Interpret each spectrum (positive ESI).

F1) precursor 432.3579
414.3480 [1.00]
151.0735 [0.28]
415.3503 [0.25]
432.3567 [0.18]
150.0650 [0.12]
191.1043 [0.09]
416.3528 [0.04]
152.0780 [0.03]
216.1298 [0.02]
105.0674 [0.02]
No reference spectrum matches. Ranked ion formulas (unconfirmed): C26H46N3O2+ (68% of fragment height). Neutral losses: H2O to 414.3480. Eluted at 10.7 min.

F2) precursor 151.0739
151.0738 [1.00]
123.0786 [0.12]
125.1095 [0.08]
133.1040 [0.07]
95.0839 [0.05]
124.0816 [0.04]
C9H11O2+; most likely C9H10O2 as [M+H]+. No structure assigned. Eluted at 10.7 min.

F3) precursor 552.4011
552.4023 [1.00] C28H59NO7P+ (precursor)
411.3825 [0.65] C26H51O3+
131.0692 [0.42] C6H11O3+
550.4240 [0.29]
534.3929 [0.21] C28H57NO6P+ (H2O lost)
549.4182 [0.20]
412.3833 [0.18]
536.5022 [0.16]
267.0608 [0.15]
155.0085 [0.14] C3H8O5P+
Best ion formula, uncertain: C28H59NO7P+. Likely class: Glycerophospholipids. Eluted at 10.8 min.

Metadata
Species: Mus musculus
MS platform: maXis
Preparation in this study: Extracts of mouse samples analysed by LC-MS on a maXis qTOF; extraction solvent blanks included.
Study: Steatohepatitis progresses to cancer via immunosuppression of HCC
Tags: HCC, NAFLD, NASH
MassIVE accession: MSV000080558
